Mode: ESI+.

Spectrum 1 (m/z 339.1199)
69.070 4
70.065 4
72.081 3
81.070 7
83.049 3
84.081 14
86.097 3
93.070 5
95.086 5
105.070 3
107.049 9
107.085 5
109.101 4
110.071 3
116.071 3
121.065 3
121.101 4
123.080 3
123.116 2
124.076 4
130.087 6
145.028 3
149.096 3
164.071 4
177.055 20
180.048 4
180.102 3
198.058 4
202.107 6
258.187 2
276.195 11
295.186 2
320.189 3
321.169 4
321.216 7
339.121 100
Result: Low-mass fragments fit 130.087 C6H12NO2+, 124.076 C7H10NO+, 123.116 C9H15+, 116.071 C5H10NO2+, 110.071 C5H8N3+, 109.101 C8H13+, 107.085 C8H11+, 105.070 C8H9+, 95.086 C7H11+, 93.070 C7H9+, 86.097 C5H12N+, 84.081 C5H10N+, 83.049 C5H7O+, 81.070 C6H9+, 72.081 C4H10N+, 70.065 C4H8N+, 69.070 C5H9+. No formula scored well. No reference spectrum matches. Eluted at 2.8 min.

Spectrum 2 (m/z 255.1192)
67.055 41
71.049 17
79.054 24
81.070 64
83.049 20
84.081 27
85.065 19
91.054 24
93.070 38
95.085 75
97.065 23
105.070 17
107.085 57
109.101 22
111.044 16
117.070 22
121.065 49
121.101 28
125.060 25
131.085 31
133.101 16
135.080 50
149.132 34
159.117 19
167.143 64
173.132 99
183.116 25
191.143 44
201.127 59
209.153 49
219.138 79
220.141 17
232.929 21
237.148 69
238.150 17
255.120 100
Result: Low-mass fragments fit 131.085 C10H11+, 117.070 C9H9+, 109.101 C8H13+, 105.070 C8H9+, 95.085 C7H11+, 93.070 C7H9+, 91.054 C7H7+, 85.065 C5H9O+, 83.049 C5H7O+, 81.070 C6H9+, 79.054 C6H7+, 71.049 C4H7O+, 67.055 C5H7+. No formula scored well. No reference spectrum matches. Eluted at 2.7 min.

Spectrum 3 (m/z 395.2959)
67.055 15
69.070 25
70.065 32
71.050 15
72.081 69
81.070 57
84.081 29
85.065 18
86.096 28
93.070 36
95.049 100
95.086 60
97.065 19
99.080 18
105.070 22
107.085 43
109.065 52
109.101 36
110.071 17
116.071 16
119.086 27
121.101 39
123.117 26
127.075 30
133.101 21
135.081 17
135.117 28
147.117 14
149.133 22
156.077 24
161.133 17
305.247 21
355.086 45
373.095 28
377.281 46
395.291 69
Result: Low-mass fragments fit 161.133 C12H17+, 156.077 C6H10N3O2+, 149.133 C11H17+, 147.117 C11H15+, 135.117 C10H15+, 135.081 C9H11O+, 123.117 C9H15+, 119.086 C9H11+, 116.071 C5H10NO2+, 109.101 C8H13+, 107.085 C8H11+, 105.070 C8H9+, 99.080 C6H11O+, 97.065 C6H9O+, 95.086 C7H11+, 93.070 C7H9+, 86.096 C5H12N+, 85.065 C5H9O+, 84.081 C5H10N+, 81.070 C6H9+, 72.081 C4H10N+, 71.050 C4H7O+, 70.065 C4H8N+, 69.070 C5H9+, 67.055 C5H7+. No formula scored well. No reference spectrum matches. Eluted at 2.8 min.

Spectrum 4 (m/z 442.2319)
70.065 31 C4H8N+
72.081 29 C4H10N+
81.070 6 C6H9+
83.049 5 C5H7O+
84.081 28 C5H10N+
86.096 37 C5H12N+
93.070 5 C7H9+
95.049 21 C6H7O+
105.070 6 C8H9+
107.049 10 C7H7O+
109.065 5 C7H9O+
109.101 4 C8H13+
110.071 5 C5H8N3+
114.066 11 C4H8N3O+
116.071 23 C5H10NO2+
119.085 5 C9H11+
120.081 10 C8H10N+
121.065 5 C8H9O+
124.075 8 C7H10NO+
130.087 11 C6H12NO2+
133.102 5
136.076 5 C8H10NO+
137.060 4 C8H9O2+
166.086 5 C9H12NO2+
180.102 15 C10H14NO2+
185.165 6 C10H21N2O+
197.129 4 C10H17N2O2+
201.127 4
299.139 95 C17H19N2O3+
300.142 16
301.118 4 C16H17N2O4+
317.149 100 C17H21N2O4+
317.186 4 C18H25N2O3+
318.153 24
361.209 10
442.238 20 C24H32N3O5+ precursor
Result: Likely formula C24H31N3O5 ([M+H]+, ion C24H32N3O5+). A better scan would help confirm this. Estimated probability 0.73. Eluted at 2.7 min.
Structure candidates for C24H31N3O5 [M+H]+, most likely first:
  Tyr-Phe-Leu, CC(C)CC(NC(=O)C(Cc1ccccc1)NC(=O)C(N)Cc1ccc(O)cc1)C(=O)O, p=0.06
  Phe-Tyr-Leu, CC(C)CC(NC(=O)C(Cc1ccc(O)cc1)NC(=O)C(N)Cc1ccccc1)C(=O)O, p=0.06
  Phe-Tyr-Ile, CCC(C)C(NC(=O)C(Cc1ccc(O)cc1)NC(=O)C(N)Cc1ccccc1)C(=O)O, p=0.05
  Tyr-Phe-Ile, CCC(C)C(NC(=O)C(Cc1ccccc1)NC(=O)C(N)Cc1ccc(O)cc1)C(=O)O, p=0.03
  other, p=0.80

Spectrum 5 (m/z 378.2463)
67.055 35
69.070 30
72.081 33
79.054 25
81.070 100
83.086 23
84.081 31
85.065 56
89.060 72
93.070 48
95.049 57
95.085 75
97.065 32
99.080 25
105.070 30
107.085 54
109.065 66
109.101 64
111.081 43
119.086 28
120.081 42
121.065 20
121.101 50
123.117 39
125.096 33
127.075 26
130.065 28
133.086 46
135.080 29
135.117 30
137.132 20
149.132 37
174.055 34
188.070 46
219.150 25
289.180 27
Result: Low-mass fragments fit 149.132 C11H17+, 137.132 C10H17+, 135.117 C10H15+, 130.065 C9H8N+, 123.117 C9H15+, 121.065 C8H9O+, 120.081 C8H10N+, 119.086 C9H11+, 111.081 C7H11O+, 109.101 C8H13+, 107.085 C8H11+, 105.070 C8H9+, 97.065 C6H9O+, 95.085 C7H11+, 95.049 C6H7O+, 93.070 C7H9+, 89.060 C4H9O2+, 85.065 C5H9O+, 84.081 C5H10N+, 83.086 C6H11+, 81.070 C6H9+, 79.054 C6H7+, 72.081 C4H10N+, 69.070 C5H9+, 67.055 C5H7+. Tentative formulas, best first: C18H36NO7+ (score 0.43, explains 100%). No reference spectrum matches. Eluted at 2.7 min.

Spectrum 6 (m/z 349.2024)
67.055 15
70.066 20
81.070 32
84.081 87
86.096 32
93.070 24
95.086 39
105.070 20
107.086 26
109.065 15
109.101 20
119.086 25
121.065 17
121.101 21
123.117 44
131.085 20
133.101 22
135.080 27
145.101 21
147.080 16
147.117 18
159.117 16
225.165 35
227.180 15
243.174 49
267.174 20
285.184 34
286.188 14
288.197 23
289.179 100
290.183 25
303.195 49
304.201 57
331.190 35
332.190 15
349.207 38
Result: Low-mass fragments fit 159.117 C12H15+, 147.117 C11H15+, 145.101 C11H13+, 131.085 C10H11+, 123.117 C9H15+, 119.086 C9H11+, 109.101 C8H13+, 107.086 C8H11+, 105.070 C8H9+, 95.086 C7H11+, 93.070 C7H9+, 86.096 C5H12N+, 84.081 C5H10N+, 81.070 C6H9+, 70.066 C4H8N+, 67.055 C5H7+. No formula scored well. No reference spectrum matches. Eluted at 2.7 min.

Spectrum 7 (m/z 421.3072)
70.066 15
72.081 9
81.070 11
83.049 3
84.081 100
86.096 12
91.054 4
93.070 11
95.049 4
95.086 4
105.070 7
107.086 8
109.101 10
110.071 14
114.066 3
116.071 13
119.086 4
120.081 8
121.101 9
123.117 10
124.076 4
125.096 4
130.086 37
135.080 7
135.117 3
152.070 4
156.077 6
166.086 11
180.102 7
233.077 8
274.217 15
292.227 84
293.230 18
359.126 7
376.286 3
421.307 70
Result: Low-mass fragments fit 156.077 C6H10N3O2+, 135.080 C9H11O+, 130.086 C6H12NO2+, 123.117 C9H15+, 120.081 C8H10N+, 116.071 C5H10NO2+, 109.101 C8H13+, 107.086 C8H11+, 105.070 C8H9+, 93.070 C7H9+, 86.096 C5H12N+, 84.081 C5H10N+, 81.070 C6H9+, 72.081 C4H10N+, 70.066 C4H8N+. Tentative formulas, best first: C24H41N2O4+ (score 0.20, explains 83%). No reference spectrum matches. Eluted at 2.7 min.

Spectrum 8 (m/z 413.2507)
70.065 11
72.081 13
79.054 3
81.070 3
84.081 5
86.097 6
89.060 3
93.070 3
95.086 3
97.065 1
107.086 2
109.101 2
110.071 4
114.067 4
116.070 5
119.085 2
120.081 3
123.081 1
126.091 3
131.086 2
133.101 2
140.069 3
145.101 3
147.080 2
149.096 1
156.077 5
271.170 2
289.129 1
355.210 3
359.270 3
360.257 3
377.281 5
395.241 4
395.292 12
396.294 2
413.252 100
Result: Neutral losses: H2O to 395.241. Low-mass fragments fit 149.096 C10H13O+, 145.101 C11H13+, 131.086 C10H11+, 126.091 C7H12NO+, 123.081 C8H11O+, 120.081 C8H10N+, 119.085 C9H11+, 116.070 C5H10NO2+, 109.101 C8H13+, 107.086 C8H11+, 95.086 C7H11+, 93.070 C7H9+, 89.060 C4H9O2+, 86.097 C5H12N+, 84.081 C5H10N+, 81.070 C6H9+, 79.054 C6H7+, 72.081 C4H10N+, 70.065 C4H8N+. No formula scored well. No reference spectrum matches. Eluted at 2.8 min.

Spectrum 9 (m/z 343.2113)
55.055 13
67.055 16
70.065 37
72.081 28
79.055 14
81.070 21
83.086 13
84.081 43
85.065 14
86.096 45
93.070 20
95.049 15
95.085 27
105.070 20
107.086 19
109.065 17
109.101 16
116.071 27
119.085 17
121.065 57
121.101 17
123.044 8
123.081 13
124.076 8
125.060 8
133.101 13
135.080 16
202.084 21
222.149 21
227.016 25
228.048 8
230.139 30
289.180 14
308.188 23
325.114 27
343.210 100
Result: Neutral losses: 3 H2O to 289.180. Low-mass fragments fit 125.060 C7H9O2+, 124.076 C7H10NO+, 123.081 C8H11O+, 123.044 C7H7O2+, 119.085 C9H11+, 116.071 C5H10NO2+, 109.101 C8H13+, 109.065 C7H9O+, 107.086 C8H11+, 105.070 C8H9+, 95.085 C7H11+, 95.049 C6H7O+, 93.070 C7H9+, 86.096 C5H12N+, 85.065 C5H9O+, 84.081 C5H10N+, 83.086 C6H11+, 81.070 C6H9+, 79.055 C6H7+, 72.081 C4H10N+, 70.065 C4H8N+, 67.055 C5H7+, 55.055 C4H7+. No formula scored well. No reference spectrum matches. Eluted at 2.7 min.

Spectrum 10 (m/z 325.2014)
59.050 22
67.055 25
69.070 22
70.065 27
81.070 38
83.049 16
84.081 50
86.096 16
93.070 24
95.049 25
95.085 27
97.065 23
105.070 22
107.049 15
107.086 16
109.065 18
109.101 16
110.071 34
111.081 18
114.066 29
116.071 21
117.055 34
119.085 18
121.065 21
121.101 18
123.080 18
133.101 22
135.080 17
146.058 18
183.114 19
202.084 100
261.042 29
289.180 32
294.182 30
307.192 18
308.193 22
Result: Neutral losses: 2 H2O to 289.180. Low-mass fragments fit 119.085 C9H11+, 117.055 C5H9O3+, 116.071 C5H10NO2+, 111.081 C7H11O+, 109.101 C8H13+, 107.086 C8H11+, 105.070 C8H9+, 97.065 C6H9O+, 95.085 C7H11+, 93.070 C7H9+, 86.096 C5H12N+, 84.081 C5H10N+, 83.049 C5H7O+, 81.070 C6H9+, 70.065 C4H8N+, 69.070 C5H9+, 67.055 C5H7+, 59.050 C3H7O+. No formula scored well. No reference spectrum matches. Eluted at 2.7 min.

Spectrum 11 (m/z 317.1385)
81.070 7 C6H9+
84.081 7
93.070 6 C7H9+
95.086 7 C7H11+
105.070 6 C8H9+
107.049 80 C7H7O+
107.086 7 C8H11+
109.101 5 C8H13+
119.086 7 C9H11+
121.101 5
133.065 100 C9H9O+
133.101 7
134.068 9
135.116 5 C10H15+
137.059 6 C8H9O2+
145.065 20 C10H9O+
145.101 7 C11H13+
147.117 6 C11H15+
148.076 7
159.080 6 C11H11O+
159.117 7 C12H15+
161.060 16 C10H9O2+
179.070 10 C10H11O3+
187.075 38 C12H11O2+
188.079 6
194.118 5
205.086 12 C12H13O3+
239.106 11 C16H15O2+
253.195 10
263.106 27 C18H15O2+
264.110 6
271.205 7
281.117 72 C18H17O3+
282.120 17
289.180 6
299.199 12
Result: Likely formula C18H20O5 ([M+H]+, ion C18H21O5+). Estimated probability 0.76. Eluted at 2.8 min.

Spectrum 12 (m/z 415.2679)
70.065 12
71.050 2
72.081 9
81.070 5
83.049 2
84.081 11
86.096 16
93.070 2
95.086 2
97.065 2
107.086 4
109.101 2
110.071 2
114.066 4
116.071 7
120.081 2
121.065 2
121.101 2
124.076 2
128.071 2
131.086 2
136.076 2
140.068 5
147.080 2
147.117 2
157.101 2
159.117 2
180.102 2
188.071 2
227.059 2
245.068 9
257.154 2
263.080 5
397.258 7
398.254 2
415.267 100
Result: Neutral losses: H2O to 397.258. Low-mass fragments fit 159.117 C12H15+, 157.101 C12H13+, 147.117 C11H15+, 136.076 C8H10NO+, 131.086 C10H11+, 124.076 C7H10NO+, 121.065 C8H9O+, 120.081 C8H10N+, 116.071 C5H10NO2+, 114.066 C4H8N3O+, 110.071 C5H8N3+, 109.101 C8H13+, 107.086 C8H11+, 95.086 C7H11+, 93.070 C7H9+, 86.096 C5H12N+, 84.081 C5H10N+, 83.049 C5H7O+, 81.070 C6H9+, 72.081 C4H10N+, 71.050 C4H7O+, 70.065 C4H8N+. Tentative formulas, best first: C23H35N4O3+ (score 0.14, explains 90%). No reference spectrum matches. Eluted at 2.7 min.

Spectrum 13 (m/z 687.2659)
70.065 13 C4H8N+
72.081 3
84.081 8 C5H10N+
86.097 14 C5H12N+
116.071 7 C5H10NO2+
137.060 2
180.103 10 C10H14NO2+
297.124 3
299.138 3
301.154 3
303.136 2
303.170 3
343.165 100
344.169 24
408.278 2
438.200 3
439.207 7
450.203 3
464.218 24
465.223 13
466.232 12
467.240 7
563.285 2
589.301 35
590.306 12
Result: Tentative composition C34H40N4NaO10+. This ion alone may not settle the call. Estimated probability 0.50. Eluted at 2.7 min.

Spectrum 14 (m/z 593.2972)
70.066 12 C4H8N+
72.081 7 C4H10N+
84.081 6 C5H10N+
86.097 14 C5H12N+
110.071 3
116.071 5 C5H10NO2+
120.081 7 C8H10N+
124.075 3
130.086 2
136.076 3
140.071 29 C7H10NO2+
142.086 2
148.076 26 C9H10NO+
156.077 2
164.071 51 C9H10NO2+
165.074 3
166.086 46 C9H12NO2+
167.090 3
177.055 2
180.102 5 C10H14NO2+
287.139 28 C16H19N2O3+
301.106 3
307.164 15 C16H23N2O4+
308.167 5
311.138 80 C18H19N2O3+
312.144 30
313.153 19 C15H23NO6+•
314.159 3
343.165 11 C19H23N2O4+
344.168 3
452.218 100 C25H30N3O5+
453.221 28
Result: Likely formula C32H40N4O7 ([M+H]+, ion C32H41N4O7+). Estimated probability 0.86. Eluted at 2.8 min.

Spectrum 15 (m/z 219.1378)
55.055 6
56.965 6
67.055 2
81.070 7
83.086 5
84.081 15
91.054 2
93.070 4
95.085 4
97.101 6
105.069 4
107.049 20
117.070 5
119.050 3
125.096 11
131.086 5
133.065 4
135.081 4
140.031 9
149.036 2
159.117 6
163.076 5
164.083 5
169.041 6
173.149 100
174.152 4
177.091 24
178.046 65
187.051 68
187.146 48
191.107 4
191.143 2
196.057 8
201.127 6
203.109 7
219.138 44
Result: Neutral losses: C3H6 to 177.091. Low-mass fragments fit 159.117 C12H15+, 97.101 C7H13+, 84.081 C5H10N+, 83.086 C6H11+, 81.070 C6H9+, 55.055 C4H7+. No formula scored well. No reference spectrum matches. Eluted at 2.7 min.

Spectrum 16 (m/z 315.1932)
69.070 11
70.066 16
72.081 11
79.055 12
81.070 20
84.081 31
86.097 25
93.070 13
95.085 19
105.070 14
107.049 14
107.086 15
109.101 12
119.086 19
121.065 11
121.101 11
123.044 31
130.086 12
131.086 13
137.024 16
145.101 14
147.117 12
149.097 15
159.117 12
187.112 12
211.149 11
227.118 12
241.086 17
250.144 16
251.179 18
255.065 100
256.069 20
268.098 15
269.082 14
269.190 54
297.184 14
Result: Low-mass fragments fit 159.117 C12H15+, 149.097 C10H13O+, 147.117 C11H15+, 145.101 C11H13+, 131.086 C10H11+, 121.065 C8H9O+, 119.086 C9H11+, 109.101 C8H13+, 107.086 C8H11+, 107.049 C7H7O+, 105.070 C8H9+, 95.085 C7H11+, 93.070 C7H9+, 86.097 C5H12N+, 84.081 C5H10N+, 81.070 C6H9+, 79.055 C6H7+, 72.081 C4H10N+, 70.066 C4H8N+, 69.070 C5H9+. No formula scored well. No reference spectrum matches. Eluted at 2.7 min.

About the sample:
Source: Mus musculus
MS platform: Q Exactive
Preparation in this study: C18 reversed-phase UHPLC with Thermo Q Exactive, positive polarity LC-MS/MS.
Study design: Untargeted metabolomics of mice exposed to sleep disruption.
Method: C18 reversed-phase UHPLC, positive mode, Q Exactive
Treatment: sleep disruption (group not specified)
Strain: C57BL/6N
Project: ONR MouseStudy
Accession: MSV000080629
